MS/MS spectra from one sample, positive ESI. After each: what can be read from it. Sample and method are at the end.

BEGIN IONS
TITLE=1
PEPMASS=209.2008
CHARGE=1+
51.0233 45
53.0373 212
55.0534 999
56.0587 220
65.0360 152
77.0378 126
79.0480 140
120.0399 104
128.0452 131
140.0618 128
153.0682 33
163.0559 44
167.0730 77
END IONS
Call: Composition C13H25N2+; not identified further. This scan alone may not settle the call. Estimated probability 0.97. It comes off at 90 s.
Fragment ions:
  m/z 51.0233 C4H3+
  m/z 53.0373 C4H5+
  m/z 55.0534 C4H7+
  m/z 77.0378 C6H5+

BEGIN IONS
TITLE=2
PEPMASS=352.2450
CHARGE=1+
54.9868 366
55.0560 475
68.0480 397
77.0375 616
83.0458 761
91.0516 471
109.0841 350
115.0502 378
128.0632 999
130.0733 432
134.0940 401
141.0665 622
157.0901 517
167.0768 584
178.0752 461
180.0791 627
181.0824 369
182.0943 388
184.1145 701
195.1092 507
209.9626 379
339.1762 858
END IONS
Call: Unassigned. It comes off at 95 s.

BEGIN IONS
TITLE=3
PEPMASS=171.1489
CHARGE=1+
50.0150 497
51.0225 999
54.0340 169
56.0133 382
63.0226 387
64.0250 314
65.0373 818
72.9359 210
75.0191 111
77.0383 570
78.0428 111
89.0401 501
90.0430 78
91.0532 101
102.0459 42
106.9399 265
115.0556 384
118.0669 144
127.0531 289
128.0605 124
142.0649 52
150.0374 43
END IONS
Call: Ion C9H19N2O+, likely [M+H]+ of C9H18N2O; structure open. This scan alone may not settle the call. Estimated probability 0.75. It comes off at 96 s.
Fragment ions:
  m/z 51.0225 C4H3+
  m/z 54.0340 C3H4N+
  m/z 56.0133 C2H2NO+
  m/z 63.0226 C5H3+
  m/z 65.0373 C5H5+
  m/z 77.0383 C6H5+ (C3H14N2O lost)
  m/z 91.0532 C7H7+ (C2H12N2O lost)

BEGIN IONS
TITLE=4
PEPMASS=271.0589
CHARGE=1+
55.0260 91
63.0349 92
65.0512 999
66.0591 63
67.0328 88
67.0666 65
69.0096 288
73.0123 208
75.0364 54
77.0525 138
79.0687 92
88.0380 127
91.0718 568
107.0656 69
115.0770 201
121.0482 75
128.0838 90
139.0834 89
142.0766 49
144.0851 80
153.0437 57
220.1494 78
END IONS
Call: Composition C15H11O5+; not identified further. This scan alone may not settle the call. Much of the strong signal is not assigned to this ion. It comes off at 99 s.

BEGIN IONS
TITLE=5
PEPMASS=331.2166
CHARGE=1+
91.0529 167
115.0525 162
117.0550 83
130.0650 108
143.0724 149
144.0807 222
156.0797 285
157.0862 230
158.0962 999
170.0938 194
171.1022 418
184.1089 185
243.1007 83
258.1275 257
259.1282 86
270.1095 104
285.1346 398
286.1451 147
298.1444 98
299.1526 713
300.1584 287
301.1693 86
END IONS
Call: [M]+ of C23H27N2; best candidate, uncertain: CN1C(=CC2=[N+](C)c3ccccc3C2(C)C)C(C)(C)c2ccccc21. Estimated probability 0.60. It comes off at 101 s.
Possible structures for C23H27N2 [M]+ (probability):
  0.60 CN1C(=CC2=[N+](C)c3ccccc3C2(C)C)C(C)(C)c2ccccc21
  0.40 not listed
Fragment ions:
  m/z 91.0529 C7H7+
  m/z 115.0525 C9H7+
  m/z 130.0650 C9H8N+
  m/z 144.0807 C10H10N+
  m/z 156.0797 C11H10N+
  m/z 158.0962 C11H12N+
  m/z 258.1275 C19H16N+ (C4H11N lost)
  m/z 301.1693 C21H21N2+ (C2H6 lost)

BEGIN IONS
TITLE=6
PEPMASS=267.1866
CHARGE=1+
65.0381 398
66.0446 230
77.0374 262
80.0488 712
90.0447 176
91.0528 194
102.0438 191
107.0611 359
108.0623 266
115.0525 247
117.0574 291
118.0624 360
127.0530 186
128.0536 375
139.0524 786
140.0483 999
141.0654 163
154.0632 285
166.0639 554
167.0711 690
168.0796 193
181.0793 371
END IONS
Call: Composition C18H23N2+; not identified further. This scan alone may not settle the call. Estimated probability 0.95. It comes off at 106 s.
Fragment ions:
  m/z 65.0381 C5H5+
  m/z 77.0374 C6H5+
  m/z 80.0488 C5H6N+
  m/z 91.0528 C7H7+
  m/z 107.0611 C6H7N2+
  m/z 115.0525 C9H7+
  m/z 127.0530 C10H7+
  m/z 139.0524 C11H7+
  m/z 140.0483 C10H6N+
  m/z 154.0632 C11H8N+
  m/z 166.0639 C12H8N+
  m/z 168.0796 C12H10N+ (C6H13N lost)

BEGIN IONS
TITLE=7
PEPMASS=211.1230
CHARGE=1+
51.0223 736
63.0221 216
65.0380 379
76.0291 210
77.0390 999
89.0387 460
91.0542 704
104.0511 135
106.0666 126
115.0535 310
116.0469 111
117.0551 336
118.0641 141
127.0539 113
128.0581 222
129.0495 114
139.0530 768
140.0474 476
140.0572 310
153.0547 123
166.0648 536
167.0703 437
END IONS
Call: Ion C14H15N2+, likely [M+H]+ of C14H14N2; structure open. Estimated probability 0.87. It comes off at 108 s.
Possible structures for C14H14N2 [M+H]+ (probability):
  0.07 N,N-diphenylaziridin-1-amine, c1ccc(N(c2ccccc2)N2CC2)cc1
  0.05 2-ethenyl-1,1-diphenylhydrazine, C=CNN(c1ccccc1)c1ccccc1
  0.88 not listed
Fragment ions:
  m/z 51.0223 C4H3+
  m/z 63.0221 C5H3+
  m/z 65.0380 C5H5+
  m/z 77.0390 C6H5+
  m/z 89.0387 C7H5+
  m/z 91.0542 C7H7+
  m/z 115.0535 C9H7+ (C5H8N2 lost)
  m/z 118.0641 C8H8N+ (C6H7N lost)
  m/z 127.0539 C10H7+ (C4H8N2 lost)
  m/z 139.0530 C11H7+ (C3H8N2 lost)
  m/z 140.0474 C10H6N+ (C4H9N lost)
  m/z 166.0648 C12H8N+ (C2H7N lost)

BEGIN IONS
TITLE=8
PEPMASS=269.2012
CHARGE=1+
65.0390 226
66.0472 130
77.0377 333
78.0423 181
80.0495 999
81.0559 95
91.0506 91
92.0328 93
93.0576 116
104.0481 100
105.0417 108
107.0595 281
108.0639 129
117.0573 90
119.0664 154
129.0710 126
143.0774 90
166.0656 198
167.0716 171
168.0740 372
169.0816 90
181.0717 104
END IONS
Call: [M+H]+ of C18H24N2, probably 6PPD, CC(C)CC(C)Nc1ccc(Nc2ccccc2)cc1. Estimated probability 0.84. It comes off at 110 s.
Possible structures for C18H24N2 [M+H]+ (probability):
  0.84 6PPD, CC(C)CC(C)Nc1ccc(Nc2ccccc2)cc1
  0.04 4-N-hexan-2-yl-1-N-phenylbenzene-1,4-diamine, CCCCC(C)Nc1ccc(Nc2ccccc2)cc1
  0.12 not listed
Fragment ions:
  m/z 65.0390 C5H5+
  m/z 77.0377 C6H5+ phenyl
  m/z 80.0495 C5H6N+
  m/z 104.0481 C7H6N+
  m/z 107.0595 C6H7N2+
  m/z 129.0710 C10H9+

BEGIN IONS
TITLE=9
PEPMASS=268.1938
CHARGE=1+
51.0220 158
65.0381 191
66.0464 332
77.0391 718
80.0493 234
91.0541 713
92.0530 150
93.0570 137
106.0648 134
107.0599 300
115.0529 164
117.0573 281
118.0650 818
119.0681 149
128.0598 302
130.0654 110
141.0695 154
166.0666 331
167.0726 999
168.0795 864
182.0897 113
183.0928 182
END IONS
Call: Low-mass fragments fit 77.0391 C6H5+. It comes off at 111 s.

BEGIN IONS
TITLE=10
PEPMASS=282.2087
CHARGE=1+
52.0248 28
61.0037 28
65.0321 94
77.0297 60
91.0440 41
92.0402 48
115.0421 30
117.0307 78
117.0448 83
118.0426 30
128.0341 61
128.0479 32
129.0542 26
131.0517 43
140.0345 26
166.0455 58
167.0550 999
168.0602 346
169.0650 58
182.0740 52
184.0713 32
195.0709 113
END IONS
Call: Reads as siloxane background ion. Estimated probability 0.95. It comes off at 114 s.

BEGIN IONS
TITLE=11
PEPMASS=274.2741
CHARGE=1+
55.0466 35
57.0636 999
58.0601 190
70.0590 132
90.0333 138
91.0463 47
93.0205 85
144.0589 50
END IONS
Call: Composition C16H36NO2+; not identified further. This scan alone may not settle the call. Much of the strong signal is not assigned to this ion. It comes off at 114 s.

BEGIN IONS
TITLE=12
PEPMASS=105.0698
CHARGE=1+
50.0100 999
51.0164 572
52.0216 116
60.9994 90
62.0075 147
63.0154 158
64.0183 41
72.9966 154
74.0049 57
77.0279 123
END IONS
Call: Composition C8H9+; not identified further. Much of the strong signal is not assigned to this ion. It comes off at 116 s.

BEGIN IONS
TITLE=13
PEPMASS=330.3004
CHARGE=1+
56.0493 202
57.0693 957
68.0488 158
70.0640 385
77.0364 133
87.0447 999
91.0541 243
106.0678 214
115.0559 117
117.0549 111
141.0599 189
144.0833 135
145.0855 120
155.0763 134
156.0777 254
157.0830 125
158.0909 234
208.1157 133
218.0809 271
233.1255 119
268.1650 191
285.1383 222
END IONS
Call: Ion formula probably C19H40NO3+. Estimated probability 0.57. It comes off at 129 s.
Fragment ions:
  m/z 56.0493 C3H6N+
  m/z 57.0693 C4H9+
  m/z 68.0488 C4H6N+
  m/z 70.0640 C4H8N+
  m/z 87.0447 C4H7O2+
  m/z 91.0541 C7H7+
  m/z 117.0549 C5H9O3+
  m/z 145.0855 C7H13O3+

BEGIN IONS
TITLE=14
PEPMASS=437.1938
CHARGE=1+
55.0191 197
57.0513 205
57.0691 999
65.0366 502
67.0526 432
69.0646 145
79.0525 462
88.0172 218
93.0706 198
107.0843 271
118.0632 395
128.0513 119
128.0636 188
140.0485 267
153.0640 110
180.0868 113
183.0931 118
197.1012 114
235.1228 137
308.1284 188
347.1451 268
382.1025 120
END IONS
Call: Ion formula probably C24H30NaO6+. This scan alone may not settle the call. Estimated probability 0.82. It comes off at 134 s.
Possible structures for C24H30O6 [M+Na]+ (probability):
  0.24 Eplerenone, COC(=O)C1CC2=CC(=O)CCC2(C)C23OC2CC2(C)C(CCC24CCC(=O)O4)C13
  0.76 not listed
Fragment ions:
  m/z 55.0191 C3H3O+
  m/z 57.0691 C4H9+
  m/z 93.0706 C7H9+
  m/z 197.1012 C7H17O6+

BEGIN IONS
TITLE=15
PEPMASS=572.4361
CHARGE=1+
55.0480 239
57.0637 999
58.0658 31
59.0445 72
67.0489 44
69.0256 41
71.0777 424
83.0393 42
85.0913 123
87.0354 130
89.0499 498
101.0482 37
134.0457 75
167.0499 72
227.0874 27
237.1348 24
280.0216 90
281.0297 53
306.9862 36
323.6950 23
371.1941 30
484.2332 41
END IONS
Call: Composition C28H62NO10+; not identified further. This scan alone may not settle the call. Much of the strong signal is not assigned to this ion. It comes off at 138 s.

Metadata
Organism: Antarctic bacteria
Acquired on: Agilent QTOF
Study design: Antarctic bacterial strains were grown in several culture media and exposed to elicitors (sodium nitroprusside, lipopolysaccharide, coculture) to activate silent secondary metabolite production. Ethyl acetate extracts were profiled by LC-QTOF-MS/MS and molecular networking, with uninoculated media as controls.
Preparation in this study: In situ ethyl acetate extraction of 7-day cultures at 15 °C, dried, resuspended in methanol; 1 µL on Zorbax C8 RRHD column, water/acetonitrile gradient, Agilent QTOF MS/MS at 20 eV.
Medium: ES
Dataset: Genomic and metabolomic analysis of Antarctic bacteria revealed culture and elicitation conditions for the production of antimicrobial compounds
